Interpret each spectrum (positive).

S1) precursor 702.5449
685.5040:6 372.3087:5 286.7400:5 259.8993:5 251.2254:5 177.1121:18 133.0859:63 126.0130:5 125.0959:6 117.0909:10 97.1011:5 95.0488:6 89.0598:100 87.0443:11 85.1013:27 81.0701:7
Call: By mass alone: 133.0859 C6H13O3+, 125.0959 C8H13O+, 117.0909 C6H13O2+, 97.1011 C7H13+, 95.0488 C6H7O+, 89.0598 C4H9O2+, 87.0443 C4H7O2+, 85.1013 C6H13+, 81.0701 C6H9+. Retention 6.4 min.

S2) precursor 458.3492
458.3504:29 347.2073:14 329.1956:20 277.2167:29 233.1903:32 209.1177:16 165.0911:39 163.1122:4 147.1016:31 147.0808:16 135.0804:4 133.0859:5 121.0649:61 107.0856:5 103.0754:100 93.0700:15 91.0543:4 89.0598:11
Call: Ion C25H48NO6+, likely [M+NH4]+ of C25H44O6; structure open. Confidence 0.75. Retention 6.6 min.
Ranked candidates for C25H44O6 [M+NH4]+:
- COCCOCCOCCOCCOCCOc1ccc(C(C)(C)CC(C)(C)C)cc1: 44%
- CCCCCCCCc1ccc(OCCOCCOCCOCCOCCOC)cc1: 8%
- not listed: 48%
Peak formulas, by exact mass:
- m/z 458.3504 precursor
- m/z 329.1956 C17H29O6+
- m/z 233.1903 C16H25O+
- m/z 209.1177 C12H17O3+
- m/z 165.0911 C10H13O2+
- m/z 163.1122 C11H15O+
- m/z 147.1016 C7H15O3+
- m/z 147.0808 C10H11O+
- m/z 121.0649 C8H9O+
- m/z 107.0856 C8H11+
- m/z 103.0754 C5H11O2+
- m/z 93.0700 C7H9+
- m/z 91.0543 C7H7+

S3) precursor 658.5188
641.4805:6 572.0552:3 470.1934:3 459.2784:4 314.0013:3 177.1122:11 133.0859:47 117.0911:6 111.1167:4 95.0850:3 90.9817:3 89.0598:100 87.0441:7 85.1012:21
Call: By mass alone: 133.0859 C6H13O3+, 117.0911 C6H13O2+, 89.0598 C4H9O2+, 87.0441 C4H7O2+, 85.1012 C6H13+. Retention 6.6 min.

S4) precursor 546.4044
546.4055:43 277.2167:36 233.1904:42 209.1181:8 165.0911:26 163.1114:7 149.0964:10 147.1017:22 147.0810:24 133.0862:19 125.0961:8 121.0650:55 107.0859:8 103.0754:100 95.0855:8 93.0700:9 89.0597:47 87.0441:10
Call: By mass alone: 149.0964 C10H13O+, 147.1017 C7H15O3+, 133.0862 C6H13O3+, 125.0961 C8H13O+, 121.0650 C8H9O+, 107.0859 C8H11+, 103.0754 C5H11O2+, 95.0855 C7H11+, 93.0700 C7H9+, 89.0597 C4H9O2+, 87.0441 C4H7O2+. Retention 6.5 min.

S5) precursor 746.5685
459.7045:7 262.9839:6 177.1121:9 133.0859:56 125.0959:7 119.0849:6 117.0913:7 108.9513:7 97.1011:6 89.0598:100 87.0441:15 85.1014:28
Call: By mass alone: 133.0859 C6H13O3+, 125.0959 C8H13O+, 117.0913 C6H13O2+, 97.1011 C7H13+, 89.0598 C4H9O2+, 87.0441 C4H7O2+, 85.1014 C6H13+. Retention 6.5 min.

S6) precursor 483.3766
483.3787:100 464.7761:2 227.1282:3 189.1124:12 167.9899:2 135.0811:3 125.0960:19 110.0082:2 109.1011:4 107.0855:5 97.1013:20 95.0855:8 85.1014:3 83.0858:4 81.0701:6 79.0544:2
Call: By mass alone: 125.0960 C8H13O+, 109.1011 C8H13+, 107.0855 C8H11+, 97.1013 C7H13+, 95.0855 C7H11+, 85.1014 C6H13+, 83.0858 C6H11+, 81.0701 C6H9+, 79.0544 C6H7+. Retention 7.7 min.

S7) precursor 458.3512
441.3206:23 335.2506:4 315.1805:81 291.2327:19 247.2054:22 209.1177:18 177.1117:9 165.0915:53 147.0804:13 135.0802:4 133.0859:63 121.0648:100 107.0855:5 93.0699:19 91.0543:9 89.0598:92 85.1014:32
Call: By mass alone: 165.0915 C10H13O2+, 133.0859 C6H13O3+, 121.0648 C8H9O+, 93.0699 C7H9+, 91.0543 C7H7+, 89.0598 C4H9O2+, 85.1014 C6H13+. Retention 6.4 min.

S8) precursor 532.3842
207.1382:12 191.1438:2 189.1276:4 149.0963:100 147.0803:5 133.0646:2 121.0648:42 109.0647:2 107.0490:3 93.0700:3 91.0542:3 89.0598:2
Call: [M+NH4]+ of C28H50O8; best candidate, uncertain: CC(C)(C)CC(C)(C)c1ccc(OCCOCCOCCOCCOCCOCCOCCO)cc1. A better scan would help confirm this. Confidence 0.55. Retention 6.2 min.
Ranked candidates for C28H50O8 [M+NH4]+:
- CC(C)(C)CC(C)(C)c1ccc(OCCOCCOCCOCCOCCOCCOCCO)cc1: 55%
- not listed: 45%
Peak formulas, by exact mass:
- m/z 207.1382 C13H19O2+
- m/z 149.0963 C10H13O+
- m/z 147.0803 C10H11O+
- m/z 121.0648 C8H9O+

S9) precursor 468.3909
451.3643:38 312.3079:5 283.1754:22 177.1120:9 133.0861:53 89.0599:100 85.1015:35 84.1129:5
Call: Ion C24H54NO7+, likely [M+NH4]+ of C24H50O7; structure open. Likely class: Organooxygen compounds. Confidence 0.82. Retention 6.3 min.
Ranked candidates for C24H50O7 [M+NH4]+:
- Hexaethylene glycol monododecyl ether, CCCCCCCCCCCCOCCOCCOCCOCCOCCOCCO: 38%
- CCCCCCCCCCC(C)OCCOCCOCCOCCOCCOCCO (in silico): 5%
- not listed: 57%
Peak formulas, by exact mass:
- m/z 451.3643 C24H51O7+
- m/z 283.1754 C12H27O7+
- m/z 85.1015 C6H13+

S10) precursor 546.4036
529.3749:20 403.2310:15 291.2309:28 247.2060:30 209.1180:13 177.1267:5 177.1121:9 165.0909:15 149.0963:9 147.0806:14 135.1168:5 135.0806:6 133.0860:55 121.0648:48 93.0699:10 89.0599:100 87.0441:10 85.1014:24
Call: By mass alone: 149.0963 C10H13O+, 133.0860 C6H13O3+, 121.0648 C8H9O+, 93.0699 C7H9+, 89.0599 C4H9O2+, 87.0441 C4H7O2+, 85.1014 C6H13+. Retention 6.3 min.

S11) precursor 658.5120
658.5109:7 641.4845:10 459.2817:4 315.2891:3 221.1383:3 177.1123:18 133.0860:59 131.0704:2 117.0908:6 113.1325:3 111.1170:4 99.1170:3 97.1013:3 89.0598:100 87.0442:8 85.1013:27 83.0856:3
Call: [M+NH4]+ of C33H68O11; a weak lead is C13-Alcohol-10-ethoxylate, CCCCCCCCCCCCCOCCOCCOCCOCCOCCOCCOCCOCCOCCOCCO or something close to it. Likely class: Organooxygen compounds. Confidence 0.52. Retention 6.5 min.
Ranked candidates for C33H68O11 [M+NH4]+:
- C13-Alcohol-10-ethoxylate, CCCCCCCCCCCCCOCCOCCOCCOCCOCCOCCOCCOCCOCCOCCO: 41%
- CC(C)CCCCCCCCCCOCCOCCOCCOCCOCCOCCOCCOCCOCCOCCO: 5%
- not listed: 54%
Peak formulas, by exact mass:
- m/z 658.5109 precursor
- m/z 641.4845 C33H69O11+
- m/z 177.1123 C8H17O4+
- m/z 133.0860 C6H13O3+
- m/z 117.0908 C6H13O2+
- m/z 111.1170 C8H15+
- m/z 89.0598 C4H9O2+
- m/z 87.0442 C4H7O2+
- m/z 85.1013 C6H13+

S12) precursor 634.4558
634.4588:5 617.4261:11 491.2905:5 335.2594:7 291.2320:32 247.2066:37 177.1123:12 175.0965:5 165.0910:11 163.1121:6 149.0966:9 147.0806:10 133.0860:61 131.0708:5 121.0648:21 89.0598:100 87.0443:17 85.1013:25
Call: [M+NH4]+ of C33H60O10; best candidate, uncertain: Nonoxynol-9, CCCCCCCCCc1ccc(OCCOCCOCCOCCOCCOCCOCCOCCOCCO)cc1. Confidence 0.53. Retention 6.3 min.
Ranked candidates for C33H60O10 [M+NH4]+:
- Nonoxynol-9, CCCCCCCCCc1ccc(OCCOCCOCCOCCOCCOCCOCCOCCOCCO)cc1: 53%
- CCCCCCC(C)(C)c1ccc(OCCOCCOCCOCCOCCOCCOCCOCCOCCO)cc1: 8%
- CCC(C)CC(C)(CC)c1ccc(OCCOCCOCCOCCOCCOCCOCCOCCOCCO)cc1: 6%
- CCC(C)CCC(CC)c1ccc(OCCOCCOCCOCCOCCOCCOCCOCCOCCO)cc1: 6%
- not listed: 27%
Peak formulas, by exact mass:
- m/z 634.4588 precursor
- m/z 617.4261 C33H61O10+
- m/z 335.2594 C21H35O3+
- m/z 291.2320 C19H31O2+
- m/z 247.2066 C17H27O+
- m/z 177.1123 C8H17O4+
- m/z 175.0965 C8H15O4+
- m/z 165.0910 C10H13O2+
- m/z 163.1121 C11H15O+
- m/z 149.0966 C10H13O+
- m/z 147.0806 C10H11O+
- m/z 133.0860 C6H13O3+
- m/z 131.0708 C6H11O3+
- m/z 121.0648 C8H9O+
- m/z 89.0598 C4H9O2+
- m/z 87.0443 C4H7O2+
- m/z 85.1013 C6H13+

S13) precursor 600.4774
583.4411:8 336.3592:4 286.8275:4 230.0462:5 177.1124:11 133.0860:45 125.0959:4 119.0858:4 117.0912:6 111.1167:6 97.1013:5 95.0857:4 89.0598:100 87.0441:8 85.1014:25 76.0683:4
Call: By mass alone: 133.0860 C6H13O3+, 117.0912 C6H13O2+, 111.1167 C8H15+, 89.0598 C4H9O2+, 87.0441 C4H7O2+, 85.1014 C6H13+. Retention 6.2 min.

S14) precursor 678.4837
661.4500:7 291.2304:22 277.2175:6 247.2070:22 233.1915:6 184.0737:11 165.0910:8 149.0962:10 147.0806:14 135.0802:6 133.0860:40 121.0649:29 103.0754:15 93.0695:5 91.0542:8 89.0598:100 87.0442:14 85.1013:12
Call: By mass alone: 149.0962 C10H13O+, 133.0860 C6H13O3+, 121.0649 C8H9O+, 103.0754 C5H11O2+, 91.0542 C7H7+, 89.0598 C4H9O2+, 87.0442 C4H7O2+, 85.1013 C6H13+. Retention 6.4 min.

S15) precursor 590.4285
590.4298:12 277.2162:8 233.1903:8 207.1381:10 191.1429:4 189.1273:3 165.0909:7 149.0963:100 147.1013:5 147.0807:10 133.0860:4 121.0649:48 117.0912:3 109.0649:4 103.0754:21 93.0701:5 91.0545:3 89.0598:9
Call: Best ion formula, uncertain: C31H60NO9+. Confidence 0.71. Retention 6.5 min.
Ranked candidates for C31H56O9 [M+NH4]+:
- CCCCCCCCCc1ccc(OCCOCCOCCOCCOCCOCCOCCOCCO)cc1: 27%
- CCCCCCCCCc1ccccc1OCCOCCOCCOCCOCCOCCOCCOCCO: 5%
- CCCCCCC(C)(C)c1ccc(OCCOCCOCCOCCOCCOCCOCCOCCO)cc1: 4%
- not listed: 64%
Peak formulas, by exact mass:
- m/z 590.4298 precursor
- m/z 277.2162 C18H29O2+
- m/z 233.1903 C16H25O+
- m/z 207.1381 C13H19O2+
- m/z 165.0909 C10H13O2+
- m/z 149.0963 C10H13O+
- m/z 147.1013 C7H15O3+
- m/z 147.0807 C10H11O+
- m/z 121.0649 C8H9O+
- m/z 109.0649 C7H9O+
- m/z 103.0754 C5H11O2+
- m/z 93.0701 C7H9+

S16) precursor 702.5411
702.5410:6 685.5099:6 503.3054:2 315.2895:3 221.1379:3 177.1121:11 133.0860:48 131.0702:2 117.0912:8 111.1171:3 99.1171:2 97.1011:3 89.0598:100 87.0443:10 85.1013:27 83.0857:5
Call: By mass alone: 133.0860 C6H13O3+, 117.0912 C6H13O2+, 89.0598 C4H9O2+, 87.0443 C4H7O2+, 85.1013 C6H13+. Retention 6.4 min.

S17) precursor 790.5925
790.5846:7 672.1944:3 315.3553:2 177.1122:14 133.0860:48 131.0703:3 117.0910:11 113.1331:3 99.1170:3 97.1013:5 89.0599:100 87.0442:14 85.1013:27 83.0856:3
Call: Ion C39H84NO14+, likely [M+NH4]+ of C39H80O14; structure open. Confidence 0.84. Retention 6.5 min.
Ranked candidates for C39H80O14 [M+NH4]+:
- CCCCCCCCCCCCCOCCOCCOCCOCCOCCOCCOCCOCCOCCOCCOCCOCCOCCO: 45%
- CC(C)CCCCCCCCCCOCCOCCOCCOCCOCCOCCOCCOCCOCCOCCOCCOCCOCCO: 5%
- not listed: 50%
Peak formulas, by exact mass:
- m/z 790.5846 precursor
- m/z 177.1122 C8H17O4+
- m/z 133.0860 C6H13O3+
- m/z 117.0910 C6H13O2+
- m/z 97.1013 C7H13+
- m/z 89.0599 C4H9O2+
- m/z 87.0442 C4H7O2+
- m/z 85.1013 C6H13+

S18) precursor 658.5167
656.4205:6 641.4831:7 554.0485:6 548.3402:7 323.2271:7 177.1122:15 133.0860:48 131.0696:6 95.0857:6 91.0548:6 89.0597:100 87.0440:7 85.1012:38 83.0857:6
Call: By mass alone: 133.0860 C6H13O3+, 95.0857 C7H11+, 91.0548 C7H7+, 89.0597 C4H9O2+, 87.0440 C4H7O2+, 85.1012 C6H13+, 83.0857 C6H11+. Retention 6.6 min.

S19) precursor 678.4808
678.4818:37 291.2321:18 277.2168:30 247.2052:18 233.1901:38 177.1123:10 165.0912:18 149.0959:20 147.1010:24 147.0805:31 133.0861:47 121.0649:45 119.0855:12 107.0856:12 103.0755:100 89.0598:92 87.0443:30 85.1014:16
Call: Ion C35H68NO11+, likely [M+NH4]+ of C35H64O11; structure open. A better scan would help confirm this. Confidence 0.71. Retention 6.4 min.
Ranked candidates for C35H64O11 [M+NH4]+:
- CCCCCCCCCc1ccc(OCCOCCOCCOCCOCCOCCOCCOCCOCCOCCO)cc1: 24%
- CC(C)CCCCCCc1ccc(OCCOCCOCCOCCOCCOCCOCCOCCOCCOCCO)cc1: 3%
- not listed: 73%
Peak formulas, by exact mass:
- m/z 678.4818 precursor
- m/z 291.2321 C19H31O2+
- m/z 277.2168 C18H29O2+
- m/z 247.2052 C17H27O+
- m/z 233.1901 C16H25O+
- m/z 177.1123 C8H17O4+
- m/z 165.0912 C10H13O2+
- m/z 149.0959 C10H13O+
- m/z 147.1010 C7H15O3+
- m/z 147.0805 C10H11O+
- m/z 133.0861 C6H13O3+
- m/z 121.0649 C8H9O+
- m/z 119.0855 C9H11+
- m/z 107.0856 C8H11+
- m/z 103.0755 C5H11O2+
- m/z 89.0598 C4H9O2+
- m/z 87.0443 C4H7O2+
- m/z 85.1014 C6H13+

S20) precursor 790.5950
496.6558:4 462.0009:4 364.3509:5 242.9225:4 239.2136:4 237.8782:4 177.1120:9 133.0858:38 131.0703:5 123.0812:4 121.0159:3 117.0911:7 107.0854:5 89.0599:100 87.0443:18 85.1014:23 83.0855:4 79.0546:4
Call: By mass alone: 133.0858 C6H13O3+, 117.0911 C6H13O2+, 107.0854 C8H11+, 89.0599 C4H9O2+, 87.0443 C4H7O2+, 85.1014 C6H13+. Retention 6.5 min.

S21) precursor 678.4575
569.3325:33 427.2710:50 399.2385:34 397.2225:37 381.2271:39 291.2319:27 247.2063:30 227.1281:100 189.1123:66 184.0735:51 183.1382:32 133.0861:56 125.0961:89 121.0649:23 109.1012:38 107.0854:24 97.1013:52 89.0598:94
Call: Tentative formulas, best first: C38H64NO9+ 0.76. Under C38H64NO9+: assigned ions: 399.2385 C21H35O7+, 397.2225 C21H33O7+, 381.2271 C21H33O6+, 291.2319 C19H31O2+, 247.2063 C17H27O+, 227.1281 C12H19O4+, 189.1123 C9H17O4+, 183.1382 C11H19O2+, 125.0961 C8H13O+, 121.0649 C8H9O+, 109.1012 C8H13+, 107.0854 C8H11+, 97.1013 C7H13+. Retention 6.3 min.

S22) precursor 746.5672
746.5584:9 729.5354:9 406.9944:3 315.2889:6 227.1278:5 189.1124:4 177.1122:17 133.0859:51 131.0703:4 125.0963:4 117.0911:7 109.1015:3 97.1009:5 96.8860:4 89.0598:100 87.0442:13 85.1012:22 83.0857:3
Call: By mass alone: 133.0859 C6H13O3+, 117.0911 C6H13O2+, 89.0598 C4H9O2+, 87.0442 C4H7O2+, 85.1012 C6H13+. Retention 6.4 min.

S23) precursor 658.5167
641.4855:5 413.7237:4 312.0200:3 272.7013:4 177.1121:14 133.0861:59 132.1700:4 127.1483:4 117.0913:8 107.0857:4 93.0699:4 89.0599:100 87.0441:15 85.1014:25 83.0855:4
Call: By mass alone: 133.0861 C6H13O3+, 117.0913 C6H13O2+, 89.0599 C4H9O2+, 87.0441 C4H7O2+, 85.1014 C6H13+. Retention 6.6 min.

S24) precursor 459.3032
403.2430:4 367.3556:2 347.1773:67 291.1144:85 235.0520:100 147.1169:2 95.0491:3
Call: Ion C28H44O3P+, likely [M+H]+ of C28H43O3P; structure open. Likely class: Benzene and substituted derivatives. Confidence 0.90. Retention 8.5 min.
Ranked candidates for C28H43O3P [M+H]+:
- bis(2,4-ditert-butylphenyl) hydrogen phosphite, CC(C)(C)c1ccc(OP(O)Oc2ccc(C(C)(C)C)cc2C(C)(C)C)c(C(C)(C)C)c1: 49%
- bis(3,5-ditert-butylphenyl) hydrogen phosphite, CC(C)(C)c1cc(OP(O)Oc2cc(C(C)(C)C)cc(C(C)(C)C)c2)cc(C(C)(C)C)c1: 3%
- bis(3,4-ditert-butylphenyl) hydrogen phosphite, CC(C)(C)c1ccc(OP(O)Oc2ccc(C(C)(C)C)c(C(C)(C)C)c2)cc1C(C)(C)C: 3%
- not listed: 45%
Peak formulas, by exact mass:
- m/z 347.1773 C20H28O3P+
- m/z 291.1144 C16H20O3P+
- m/z 235.0520 C12H12O3P+

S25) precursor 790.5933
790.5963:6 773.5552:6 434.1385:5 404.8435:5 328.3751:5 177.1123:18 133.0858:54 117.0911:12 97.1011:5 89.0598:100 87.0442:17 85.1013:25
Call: Ion C39H84NO14+, likely [M+NH4]+ of C39H80O14; structure open. Confidence 0.83. Retention 6.4 min.
Ranked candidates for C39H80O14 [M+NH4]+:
- CCCCCCCCCCCCCOCCOCCOCCOCCOCCOCCOCCOCCOCCOCCOCCOCCOCCO: 45%
- CC(C)CCCCCCCCCCOCCOCCOCCOCCOCCOCCOCCOCCOCCOCCOCCOCCOCCO: 5%
- not listed: 50%
Peak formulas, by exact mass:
- m/z 790.5963 precursor
- m/z 177.1123 C8H17O4+
- m/z 133.0858 C6H13O3+
- m/z 117.0911 C6H13O2+
- m/z 97.1011 C7H13+
- m/z 89.0598 C4H9O2+
- m/z 87.0442 C4H7O2+
- m/z 85.1013 C6H13+

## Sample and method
Organism listed for the study: Homo sapiens
MS platform: Q Exactive
Study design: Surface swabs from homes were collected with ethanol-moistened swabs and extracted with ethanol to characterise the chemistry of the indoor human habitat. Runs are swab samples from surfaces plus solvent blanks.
Extract: ethanol
Setting: house
Material: surface swab
Study: Homechem LCMS data
Repository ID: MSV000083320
